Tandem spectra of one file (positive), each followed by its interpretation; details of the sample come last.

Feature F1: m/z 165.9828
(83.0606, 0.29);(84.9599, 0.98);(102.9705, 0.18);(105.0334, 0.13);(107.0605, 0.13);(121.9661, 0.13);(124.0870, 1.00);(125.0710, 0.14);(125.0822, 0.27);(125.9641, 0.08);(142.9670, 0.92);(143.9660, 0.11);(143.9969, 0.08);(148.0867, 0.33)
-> Unknown. Eluted at 2.3 min.

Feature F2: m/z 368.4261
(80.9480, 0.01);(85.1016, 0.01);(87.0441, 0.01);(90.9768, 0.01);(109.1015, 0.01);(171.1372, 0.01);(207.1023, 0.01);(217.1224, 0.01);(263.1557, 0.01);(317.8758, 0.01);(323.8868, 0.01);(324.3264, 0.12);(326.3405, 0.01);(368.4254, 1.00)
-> No confident match or formula. Eluted at 2.3 min.

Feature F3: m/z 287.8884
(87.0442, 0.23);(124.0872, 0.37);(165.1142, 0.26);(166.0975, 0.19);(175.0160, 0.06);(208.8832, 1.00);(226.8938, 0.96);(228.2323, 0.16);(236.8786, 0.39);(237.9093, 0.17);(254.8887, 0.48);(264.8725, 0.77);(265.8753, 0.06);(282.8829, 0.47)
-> Likely inorganic or metal-containing ion. Eluted at 1.6 min.

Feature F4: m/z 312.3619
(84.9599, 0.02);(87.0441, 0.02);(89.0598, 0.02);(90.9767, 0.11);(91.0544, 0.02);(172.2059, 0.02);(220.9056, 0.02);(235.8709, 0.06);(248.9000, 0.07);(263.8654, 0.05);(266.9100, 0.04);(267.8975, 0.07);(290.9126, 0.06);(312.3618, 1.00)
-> Unknown. Eluted at 2.2 min.

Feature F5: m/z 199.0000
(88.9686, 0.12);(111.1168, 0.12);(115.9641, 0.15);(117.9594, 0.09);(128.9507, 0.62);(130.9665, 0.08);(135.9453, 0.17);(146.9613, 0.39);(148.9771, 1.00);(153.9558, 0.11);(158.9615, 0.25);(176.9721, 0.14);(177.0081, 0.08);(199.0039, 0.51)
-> Likely inorganic or metal-containing ion. Eluted at 2.2 min.

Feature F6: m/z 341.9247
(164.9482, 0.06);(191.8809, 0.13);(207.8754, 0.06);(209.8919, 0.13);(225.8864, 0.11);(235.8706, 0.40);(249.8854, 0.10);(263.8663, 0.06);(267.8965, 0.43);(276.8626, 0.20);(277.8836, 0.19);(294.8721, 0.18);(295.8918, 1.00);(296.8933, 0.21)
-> Likely inorganic or metal-containing ion. Eluted at 1.5 min.

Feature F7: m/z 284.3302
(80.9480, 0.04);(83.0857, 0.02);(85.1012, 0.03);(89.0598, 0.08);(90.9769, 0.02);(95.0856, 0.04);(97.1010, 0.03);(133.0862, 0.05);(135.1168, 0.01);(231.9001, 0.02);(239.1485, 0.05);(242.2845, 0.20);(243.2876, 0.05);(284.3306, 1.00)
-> Losses from the precursor: C3H6 to 242.2845. Tentative composition C19H42N+. Eluted at 2.3 min.

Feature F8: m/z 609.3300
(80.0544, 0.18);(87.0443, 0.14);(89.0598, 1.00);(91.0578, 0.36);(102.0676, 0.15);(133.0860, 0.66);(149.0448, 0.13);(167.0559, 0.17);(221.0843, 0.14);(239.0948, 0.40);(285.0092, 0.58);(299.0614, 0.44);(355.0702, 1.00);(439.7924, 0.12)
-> Not annotated. Eluted at 1.8 min.

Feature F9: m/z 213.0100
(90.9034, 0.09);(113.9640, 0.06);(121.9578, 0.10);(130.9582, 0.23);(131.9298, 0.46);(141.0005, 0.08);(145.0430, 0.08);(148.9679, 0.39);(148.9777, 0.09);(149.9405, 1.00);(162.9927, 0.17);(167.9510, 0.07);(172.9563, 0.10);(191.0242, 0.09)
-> Likely inorganic or metal-containing ion. Eluted at 1.9 min.

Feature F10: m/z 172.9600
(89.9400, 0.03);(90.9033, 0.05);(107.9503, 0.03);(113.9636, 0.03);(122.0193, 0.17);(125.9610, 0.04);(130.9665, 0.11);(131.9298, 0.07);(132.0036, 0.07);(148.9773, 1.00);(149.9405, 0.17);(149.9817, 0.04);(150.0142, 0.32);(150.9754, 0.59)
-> Likely inorganic or metal-containing ion. Eluted at 1.8 min.

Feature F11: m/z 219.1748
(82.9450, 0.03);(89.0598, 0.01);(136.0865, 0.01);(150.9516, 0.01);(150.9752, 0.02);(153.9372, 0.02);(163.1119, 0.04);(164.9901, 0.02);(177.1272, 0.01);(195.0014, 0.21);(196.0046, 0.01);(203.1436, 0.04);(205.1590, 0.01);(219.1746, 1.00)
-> Losses from the precursor: C4H8 to 163.1119. Tentative composition C15H23O+. Eluted at 2.3 min.

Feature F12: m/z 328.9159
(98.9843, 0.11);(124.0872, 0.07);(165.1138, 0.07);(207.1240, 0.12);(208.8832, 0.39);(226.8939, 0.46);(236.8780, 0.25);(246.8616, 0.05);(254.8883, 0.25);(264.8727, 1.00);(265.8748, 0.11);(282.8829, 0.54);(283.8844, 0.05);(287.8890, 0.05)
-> Likely inorganic or metal-containing ion. Eluted at 2.0 min.

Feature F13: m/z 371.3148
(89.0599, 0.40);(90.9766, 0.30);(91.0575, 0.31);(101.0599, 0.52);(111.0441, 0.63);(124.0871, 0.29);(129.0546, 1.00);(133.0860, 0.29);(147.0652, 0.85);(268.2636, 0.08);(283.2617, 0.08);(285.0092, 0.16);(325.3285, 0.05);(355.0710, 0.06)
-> Likely Di(2-ethylhexyl) adipate, CCCCC(CC)COC(=O)CCCCC(=O)OCC(CC)CCCC or a close isomer (C22H42O4, [M+H]+). Eluted at 2.1 min.
Structure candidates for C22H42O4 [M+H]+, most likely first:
  Di(2-ethylhexyl) adipate, CCCCC(CC)COC(=O)CCCCC(=O)OCC(CC)CCCC, p=40%
  none of these, p=60%

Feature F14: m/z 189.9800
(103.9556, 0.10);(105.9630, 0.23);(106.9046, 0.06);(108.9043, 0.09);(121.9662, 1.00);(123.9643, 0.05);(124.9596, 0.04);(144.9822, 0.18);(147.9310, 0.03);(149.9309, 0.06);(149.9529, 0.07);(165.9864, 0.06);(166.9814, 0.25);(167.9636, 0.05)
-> Likely inorganic or metal-containing ion. Eluted at 2.3 min.

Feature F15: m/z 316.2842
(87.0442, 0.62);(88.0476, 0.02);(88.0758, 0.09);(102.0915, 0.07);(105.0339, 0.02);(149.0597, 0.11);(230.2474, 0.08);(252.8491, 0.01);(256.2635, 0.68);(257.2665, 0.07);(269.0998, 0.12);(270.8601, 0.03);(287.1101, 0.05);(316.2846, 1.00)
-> Losses from the precursor: C2H4O2 to 256.2635. [M+H]+ of C18H37NO3; a weak lead is 2-[dodecyl(2-hydroxyethyl)amino]ethyl acetate, CCCCCCCCCCCCN(CCO)CCOC(C)=O or something close to it. Eluted at 1.9 min.
Structure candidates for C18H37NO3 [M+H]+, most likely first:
  2-[dodecyl(2-hydroxyethyl)amino]ethyl acetate, CCCCCCCCCCCCN(CCO)CCOC(C)=O, p=56%
  none of these, p=44%

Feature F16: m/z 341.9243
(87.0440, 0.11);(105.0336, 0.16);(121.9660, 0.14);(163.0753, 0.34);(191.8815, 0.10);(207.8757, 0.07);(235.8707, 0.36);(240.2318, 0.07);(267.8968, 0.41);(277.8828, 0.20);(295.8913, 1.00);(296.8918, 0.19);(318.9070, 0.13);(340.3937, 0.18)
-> Likely inorganic or metal-containing ion. Eluted at 2.2 min.

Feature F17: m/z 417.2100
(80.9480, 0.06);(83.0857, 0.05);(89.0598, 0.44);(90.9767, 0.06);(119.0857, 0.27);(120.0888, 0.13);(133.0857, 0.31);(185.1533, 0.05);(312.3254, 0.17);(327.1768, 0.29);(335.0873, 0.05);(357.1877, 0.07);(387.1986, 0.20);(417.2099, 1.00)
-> Losses from the precursor: CH2O to 387.1986, C2H4O2 to 357.1877. Eluted at 2.3 min.

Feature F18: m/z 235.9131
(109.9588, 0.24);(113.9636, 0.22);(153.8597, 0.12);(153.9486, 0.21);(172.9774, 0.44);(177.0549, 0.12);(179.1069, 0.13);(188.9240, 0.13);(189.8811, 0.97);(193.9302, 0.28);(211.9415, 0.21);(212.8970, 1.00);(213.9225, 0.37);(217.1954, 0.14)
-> Likely inorganic or metal-containing ion. Eluted at 1.5 min.

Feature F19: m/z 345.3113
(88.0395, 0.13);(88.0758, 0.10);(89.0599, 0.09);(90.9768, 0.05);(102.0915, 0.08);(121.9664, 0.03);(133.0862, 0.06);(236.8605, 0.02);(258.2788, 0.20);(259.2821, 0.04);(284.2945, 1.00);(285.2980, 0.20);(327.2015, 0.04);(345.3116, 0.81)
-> Tentative formulas, best first: C19H41N2O3+ (60% of fragment height). The first would be C19H40N2O3 as [M+H]+. Eluted at 2.0 min.

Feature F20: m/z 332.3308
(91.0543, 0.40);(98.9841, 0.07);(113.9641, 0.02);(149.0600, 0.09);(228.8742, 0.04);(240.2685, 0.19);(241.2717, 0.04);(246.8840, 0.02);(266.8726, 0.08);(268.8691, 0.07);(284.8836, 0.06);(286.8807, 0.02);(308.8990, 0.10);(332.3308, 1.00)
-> [M]+ of C23H42N; a weak lead is Benzyl-dimethyl-tetradecylammonium, CCCCCCCCCCCCCC[N+](C)(C)Cc1ccccc1 or something close to it. Eluted at 1.9 min.
Structure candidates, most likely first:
  Benzyl-dimethyl-tetradecylammonium, CCCCCCCCCCCCCC[N+](C)(C)Cc1ccccc1 as [M]+, p=57%
  N-benzylhexadecan-1-amine, CCCCCCCCCCCCCCCCNCc1ccccc1 as [M+H]+, p=5%
  Piptamine(antibiotic), CCCCCCCCCCCCCCCN(C)Cc1ccccc1 as [M+H]+, p=4%
  none of these, p=34%

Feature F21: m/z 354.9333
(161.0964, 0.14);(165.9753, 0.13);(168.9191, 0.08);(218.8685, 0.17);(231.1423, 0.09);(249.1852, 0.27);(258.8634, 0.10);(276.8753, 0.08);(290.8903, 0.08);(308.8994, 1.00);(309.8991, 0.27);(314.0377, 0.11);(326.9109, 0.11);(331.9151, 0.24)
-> Likely inorganic or metal-containing ion. Eluted at 2.0 min.

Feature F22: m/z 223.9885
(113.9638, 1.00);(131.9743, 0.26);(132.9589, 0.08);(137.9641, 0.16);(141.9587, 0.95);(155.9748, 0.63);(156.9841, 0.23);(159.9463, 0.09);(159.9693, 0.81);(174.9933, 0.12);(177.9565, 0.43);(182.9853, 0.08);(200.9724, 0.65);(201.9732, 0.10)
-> Likely inorganic or metal-containing ion. Eluted at 2.1 min.

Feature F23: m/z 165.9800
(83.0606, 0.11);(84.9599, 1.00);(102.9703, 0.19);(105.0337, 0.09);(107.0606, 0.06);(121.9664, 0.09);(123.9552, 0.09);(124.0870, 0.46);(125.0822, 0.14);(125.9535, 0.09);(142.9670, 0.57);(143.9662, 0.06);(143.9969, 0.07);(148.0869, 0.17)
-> Likely inorganic or metal-containing ion. Eluted at 2.2 min.

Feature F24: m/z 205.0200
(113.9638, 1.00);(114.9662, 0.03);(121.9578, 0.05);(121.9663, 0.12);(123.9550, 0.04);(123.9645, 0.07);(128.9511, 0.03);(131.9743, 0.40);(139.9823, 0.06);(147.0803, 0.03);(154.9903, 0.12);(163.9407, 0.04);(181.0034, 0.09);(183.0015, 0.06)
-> Likely inorganic or metal-containing ion. Eluted at 1.6 min.

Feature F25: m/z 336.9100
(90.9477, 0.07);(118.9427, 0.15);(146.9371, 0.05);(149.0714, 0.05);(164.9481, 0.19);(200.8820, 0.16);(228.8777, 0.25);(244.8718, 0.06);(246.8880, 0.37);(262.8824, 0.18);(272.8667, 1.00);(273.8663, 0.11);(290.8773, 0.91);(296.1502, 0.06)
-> Likely inorganic or metal-containing ion. Eluted at 1.7 min.

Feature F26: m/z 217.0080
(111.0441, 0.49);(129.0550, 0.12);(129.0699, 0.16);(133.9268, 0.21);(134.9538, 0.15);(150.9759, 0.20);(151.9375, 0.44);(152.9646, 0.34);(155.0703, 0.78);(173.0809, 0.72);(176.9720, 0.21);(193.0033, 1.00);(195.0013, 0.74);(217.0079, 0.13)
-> No confident match or formula. Eluted at 1.7 min.

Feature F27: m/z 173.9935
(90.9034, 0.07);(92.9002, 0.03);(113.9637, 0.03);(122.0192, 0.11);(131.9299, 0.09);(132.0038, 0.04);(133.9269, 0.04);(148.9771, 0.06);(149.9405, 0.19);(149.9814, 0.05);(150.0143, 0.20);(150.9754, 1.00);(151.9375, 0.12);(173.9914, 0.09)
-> Likely inorganic or metal-containing ion. Eluted at 2.1 min.

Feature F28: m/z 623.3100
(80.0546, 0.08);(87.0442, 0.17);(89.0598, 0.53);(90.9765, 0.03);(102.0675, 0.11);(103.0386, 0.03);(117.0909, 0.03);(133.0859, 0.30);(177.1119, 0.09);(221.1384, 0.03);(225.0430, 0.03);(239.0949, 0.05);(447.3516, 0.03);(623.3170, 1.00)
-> Tentative formulas, best first: C29H51O12S+ (75% of fragment height). Eluted at 2.3 min.

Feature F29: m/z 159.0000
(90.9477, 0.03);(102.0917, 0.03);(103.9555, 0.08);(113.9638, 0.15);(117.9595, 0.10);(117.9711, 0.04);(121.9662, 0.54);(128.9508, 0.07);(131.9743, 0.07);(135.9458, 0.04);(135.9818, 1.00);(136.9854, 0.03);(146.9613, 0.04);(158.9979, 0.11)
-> Likely inorganic or metal-containing ion. Eluted at 2.2 min.

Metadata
Instrument: Q Exactive
Study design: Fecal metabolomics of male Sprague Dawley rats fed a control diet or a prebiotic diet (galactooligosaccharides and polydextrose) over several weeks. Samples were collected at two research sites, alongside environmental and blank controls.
Run type: blank
Study: ONR RatStudy
Repository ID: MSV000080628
